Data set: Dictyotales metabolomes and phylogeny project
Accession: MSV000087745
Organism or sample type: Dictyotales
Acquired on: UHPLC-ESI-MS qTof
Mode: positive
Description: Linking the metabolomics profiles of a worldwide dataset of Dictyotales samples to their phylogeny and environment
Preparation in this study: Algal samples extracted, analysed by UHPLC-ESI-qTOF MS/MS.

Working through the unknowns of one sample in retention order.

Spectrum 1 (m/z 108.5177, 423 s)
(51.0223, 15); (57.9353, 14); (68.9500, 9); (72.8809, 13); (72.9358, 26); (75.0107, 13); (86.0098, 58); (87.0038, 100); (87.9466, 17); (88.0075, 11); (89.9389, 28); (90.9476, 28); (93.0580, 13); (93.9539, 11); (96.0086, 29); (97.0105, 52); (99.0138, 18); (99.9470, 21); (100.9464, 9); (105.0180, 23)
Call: Formula: undetermined. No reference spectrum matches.

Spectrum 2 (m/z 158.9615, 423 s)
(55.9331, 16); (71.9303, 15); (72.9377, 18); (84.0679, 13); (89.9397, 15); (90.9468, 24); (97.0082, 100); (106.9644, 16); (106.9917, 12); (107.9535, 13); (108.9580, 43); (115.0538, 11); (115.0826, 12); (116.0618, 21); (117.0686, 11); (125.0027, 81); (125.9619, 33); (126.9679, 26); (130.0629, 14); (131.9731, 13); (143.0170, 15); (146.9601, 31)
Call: Reads as inorganic or metal-containing ion. Confidence 0.80.

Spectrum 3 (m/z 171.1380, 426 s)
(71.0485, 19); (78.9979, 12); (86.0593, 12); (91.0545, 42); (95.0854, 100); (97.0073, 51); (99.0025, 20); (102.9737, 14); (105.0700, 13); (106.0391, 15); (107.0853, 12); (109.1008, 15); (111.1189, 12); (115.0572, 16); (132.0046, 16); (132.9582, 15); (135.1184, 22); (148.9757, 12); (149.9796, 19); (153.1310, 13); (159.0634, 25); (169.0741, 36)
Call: Likely formula C10H18O2 ([M+H]+, ion C10H19O2+). Some main peaks are unassigned, so the spectrum may be mixed.

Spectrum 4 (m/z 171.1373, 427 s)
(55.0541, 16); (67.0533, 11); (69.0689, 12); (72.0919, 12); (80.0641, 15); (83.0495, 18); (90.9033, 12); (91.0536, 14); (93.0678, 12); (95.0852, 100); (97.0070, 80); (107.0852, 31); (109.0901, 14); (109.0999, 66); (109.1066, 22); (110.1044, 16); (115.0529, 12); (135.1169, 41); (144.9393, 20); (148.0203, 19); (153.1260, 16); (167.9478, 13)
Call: Losses from the precursor: H2O to 153.1260, 2 H2O to 135.1169. Likely formula C10H18O2 ([M+H]+, ion C10H19O2+).

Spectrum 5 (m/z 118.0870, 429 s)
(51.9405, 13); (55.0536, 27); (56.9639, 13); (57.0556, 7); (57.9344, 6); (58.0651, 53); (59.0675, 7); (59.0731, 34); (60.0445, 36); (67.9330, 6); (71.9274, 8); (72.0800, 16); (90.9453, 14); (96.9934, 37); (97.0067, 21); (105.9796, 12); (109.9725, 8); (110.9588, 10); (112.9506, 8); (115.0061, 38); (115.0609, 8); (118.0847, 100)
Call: Losses from the precursor: C2H4O2 to 58.0651. Small ions: 72.0800 C4H10N+, 60.0445 C2H6NO+, 58.0651 C3H8N+, 55.0536 C4H7+. Formula: undetermined. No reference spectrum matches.

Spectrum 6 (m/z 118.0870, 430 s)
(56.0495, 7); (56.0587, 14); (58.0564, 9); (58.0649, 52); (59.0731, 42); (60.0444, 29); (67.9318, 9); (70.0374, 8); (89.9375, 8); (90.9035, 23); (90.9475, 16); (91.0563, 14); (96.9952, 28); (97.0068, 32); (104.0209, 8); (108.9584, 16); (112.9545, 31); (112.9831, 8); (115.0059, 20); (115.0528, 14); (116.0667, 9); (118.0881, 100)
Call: Losses from the precursor: C2H4O2 to 58.0649. Small ions: 60.0444 C2H6NO+, 58.0649 C3H8N+, 56.0495 C3H6N+. Formula: undetermined. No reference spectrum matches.

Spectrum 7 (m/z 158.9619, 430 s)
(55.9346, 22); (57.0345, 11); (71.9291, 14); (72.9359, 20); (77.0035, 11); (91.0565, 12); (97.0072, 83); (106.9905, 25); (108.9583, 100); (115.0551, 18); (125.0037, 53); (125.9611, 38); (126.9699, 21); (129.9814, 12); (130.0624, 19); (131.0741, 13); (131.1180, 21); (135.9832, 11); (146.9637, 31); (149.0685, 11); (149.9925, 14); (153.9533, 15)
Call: Reads as inorganic or metal-containing ion. Confidence 0.80.

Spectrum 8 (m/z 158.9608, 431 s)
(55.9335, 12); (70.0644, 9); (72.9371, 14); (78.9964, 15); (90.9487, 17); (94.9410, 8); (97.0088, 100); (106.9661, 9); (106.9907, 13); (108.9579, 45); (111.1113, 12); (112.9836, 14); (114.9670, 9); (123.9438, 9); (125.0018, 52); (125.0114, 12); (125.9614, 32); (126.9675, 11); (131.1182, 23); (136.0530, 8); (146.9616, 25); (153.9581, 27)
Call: Reads as inorganic or metal-containing ion. Confidence 0.80.

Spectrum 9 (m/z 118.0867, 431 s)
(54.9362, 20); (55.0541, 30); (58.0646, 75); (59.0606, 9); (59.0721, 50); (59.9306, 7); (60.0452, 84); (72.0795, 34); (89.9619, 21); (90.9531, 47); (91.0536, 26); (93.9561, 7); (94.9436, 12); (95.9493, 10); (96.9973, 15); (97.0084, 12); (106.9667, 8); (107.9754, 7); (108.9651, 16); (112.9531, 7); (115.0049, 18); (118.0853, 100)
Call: Losses from the precursor: C2H4O2 to 58.0646. The ion is C5H12NO2+. A better scan would help confirm this.

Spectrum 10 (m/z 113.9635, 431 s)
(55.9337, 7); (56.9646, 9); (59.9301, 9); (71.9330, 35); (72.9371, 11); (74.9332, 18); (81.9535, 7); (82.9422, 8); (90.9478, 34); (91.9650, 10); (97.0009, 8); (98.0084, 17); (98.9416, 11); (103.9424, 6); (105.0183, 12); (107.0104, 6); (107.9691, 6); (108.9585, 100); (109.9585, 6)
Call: Reads as inorganic or metal-containing ion. Confidence 0.65.

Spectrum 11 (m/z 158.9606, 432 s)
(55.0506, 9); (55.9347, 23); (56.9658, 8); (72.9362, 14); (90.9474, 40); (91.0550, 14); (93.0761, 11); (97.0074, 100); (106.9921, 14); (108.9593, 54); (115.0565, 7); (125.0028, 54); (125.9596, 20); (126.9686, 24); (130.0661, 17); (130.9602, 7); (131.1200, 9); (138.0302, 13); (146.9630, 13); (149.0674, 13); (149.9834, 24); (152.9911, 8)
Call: Reads as inorganic or metal-containing ion. Confidence 0.80.

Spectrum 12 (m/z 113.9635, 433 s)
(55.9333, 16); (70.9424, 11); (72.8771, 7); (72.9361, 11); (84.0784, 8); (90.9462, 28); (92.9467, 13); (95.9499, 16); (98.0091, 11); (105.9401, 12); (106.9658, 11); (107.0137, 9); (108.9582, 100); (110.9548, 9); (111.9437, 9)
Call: Reads as inorganic or metal-containing ion. Confidence 0.80.

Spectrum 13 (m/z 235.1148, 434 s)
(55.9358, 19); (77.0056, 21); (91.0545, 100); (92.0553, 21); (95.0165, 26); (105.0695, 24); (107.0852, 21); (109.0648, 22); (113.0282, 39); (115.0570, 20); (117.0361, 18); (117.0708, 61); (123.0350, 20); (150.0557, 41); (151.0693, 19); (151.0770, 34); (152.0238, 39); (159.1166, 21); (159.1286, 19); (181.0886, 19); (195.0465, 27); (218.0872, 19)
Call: Small ions: 159.1166 C12H15+, 107.0852 C8H11+, 105.0695 C8H9+, 91.0545 C7H7+. Formula: undetermined. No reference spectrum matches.

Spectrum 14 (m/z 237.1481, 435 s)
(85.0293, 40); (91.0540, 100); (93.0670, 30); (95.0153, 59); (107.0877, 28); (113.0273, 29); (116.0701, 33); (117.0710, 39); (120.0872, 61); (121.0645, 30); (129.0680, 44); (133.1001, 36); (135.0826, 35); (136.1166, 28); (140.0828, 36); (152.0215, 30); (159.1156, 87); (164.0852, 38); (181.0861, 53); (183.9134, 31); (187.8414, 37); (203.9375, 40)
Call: Losses from the precursor: C4H8 to 181.0861. Small ions: 91.0540 C7H7+, 85.0293 C4H5O2+. Formula: undetermined. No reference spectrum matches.

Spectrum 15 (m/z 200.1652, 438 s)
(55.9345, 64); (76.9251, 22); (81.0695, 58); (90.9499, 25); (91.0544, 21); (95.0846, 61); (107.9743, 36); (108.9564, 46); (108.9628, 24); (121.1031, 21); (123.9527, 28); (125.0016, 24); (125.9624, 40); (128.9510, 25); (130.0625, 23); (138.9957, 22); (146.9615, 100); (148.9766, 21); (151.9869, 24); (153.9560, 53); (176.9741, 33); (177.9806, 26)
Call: Tentative composition C11H22NO2+. A better scan would help confirm this. Some main peaks are unassigned, so the spectrum may be mixed.

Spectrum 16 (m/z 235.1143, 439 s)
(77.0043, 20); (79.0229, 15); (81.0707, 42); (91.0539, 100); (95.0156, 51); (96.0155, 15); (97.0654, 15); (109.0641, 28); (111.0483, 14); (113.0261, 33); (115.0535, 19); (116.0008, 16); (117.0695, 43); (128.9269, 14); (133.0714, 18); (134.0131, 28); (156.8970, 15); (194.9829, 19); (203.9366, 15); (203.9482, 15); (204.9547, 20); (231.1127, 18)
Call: Small ions: 117.0695 C9H9+, 115.0535 C9H7+, 97.0654 C6H9O+, 91.0539 C7H7+, 81.0707 C6H9+. Formula: undetermined. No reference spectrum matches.

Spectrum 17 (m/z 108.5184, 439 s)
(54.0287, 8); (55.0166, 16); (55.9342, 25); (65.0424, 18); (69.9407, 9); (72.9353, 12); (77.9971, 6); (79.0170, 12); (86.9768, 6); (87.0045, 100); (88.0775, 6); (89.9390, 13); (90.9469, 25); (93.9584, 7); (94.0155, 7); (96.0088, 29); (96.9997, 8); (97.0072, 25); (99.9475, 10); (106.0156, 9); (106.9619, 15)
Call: Formula: undetermined. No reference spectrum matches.

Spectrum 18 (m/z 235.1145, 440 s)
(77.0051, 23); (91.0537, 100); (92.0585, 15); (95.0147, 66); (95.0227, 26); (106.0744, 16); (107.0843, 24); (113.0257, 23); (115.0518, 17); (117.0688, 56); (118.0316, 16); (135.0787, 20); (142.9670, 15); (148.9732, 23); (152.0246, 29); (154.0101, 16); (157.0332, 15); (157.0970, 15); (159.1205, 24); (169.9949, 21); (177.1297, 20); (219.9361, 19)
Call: Small ions: 91.0537 C7H7+. Formula: undetermined. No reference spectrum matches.

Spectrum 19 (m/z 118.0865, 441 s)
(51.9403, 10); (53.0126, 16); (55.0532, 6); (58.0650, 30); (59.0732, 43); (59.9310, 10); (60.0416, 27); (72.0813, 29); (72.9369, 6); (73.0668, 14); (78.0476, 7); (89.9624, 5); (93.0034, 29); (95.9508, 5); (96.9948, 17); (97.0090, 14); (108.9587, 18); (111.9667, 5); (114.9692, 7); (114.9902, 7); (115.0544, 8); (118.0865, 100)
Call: Losses from the precursor: CH2O2 to 72.0813, C2H4O2 to 58.0650. Tentative composition C5H12NO2+.

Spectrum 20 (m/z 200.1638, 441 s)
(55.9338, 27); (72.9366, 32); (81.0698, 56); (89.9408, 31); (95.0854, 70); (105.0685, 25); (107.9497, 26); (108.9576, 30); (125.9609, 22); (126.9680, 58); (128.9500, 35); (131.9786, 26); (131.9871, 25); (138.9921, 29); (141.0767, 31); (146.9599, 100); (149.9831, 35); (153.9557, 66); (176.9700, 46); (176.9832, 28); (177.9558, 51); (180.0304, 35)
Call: Assigned ions: 95.0854 C7H11+, 81.0698 C6H9+. Tentative composition C11H22NO2+. Some main peaks are unassigned, so the spectrum may be mixed.

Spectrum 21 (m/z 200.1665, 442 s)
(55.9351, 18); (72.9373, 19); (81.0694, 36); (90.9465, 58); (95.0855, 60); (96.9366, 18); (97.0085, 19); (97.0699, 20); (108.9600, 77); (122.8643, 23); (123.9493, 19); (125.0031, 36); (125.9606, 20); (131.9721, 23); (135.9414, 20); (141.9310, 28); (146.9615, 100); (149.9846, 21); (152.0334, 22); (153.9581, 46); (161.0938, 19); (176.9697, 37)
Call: Formula: undetermined. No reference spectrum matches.

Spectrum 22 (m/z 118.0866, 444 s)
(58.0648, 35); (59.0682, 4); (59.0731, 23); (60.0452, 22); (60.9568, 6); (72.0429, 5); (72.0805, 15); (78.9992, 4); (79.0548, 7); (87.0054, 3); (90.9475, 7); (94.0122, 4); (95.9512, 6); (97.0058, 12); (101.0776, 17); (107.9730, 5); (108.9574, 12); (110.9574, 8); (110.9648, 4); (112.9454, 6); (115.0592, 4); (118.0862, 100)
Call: Losses from the precursor: CH2O2 to 72.0805, C2H4O2 to 58.0648. Small ions: 72.0805 C4H10N+, 60.0452 C2H6NO+, 58.0648 C3H8N+. Formula candidates: C5H12NO2+ (score 0.17, explains 32%). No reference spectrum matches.
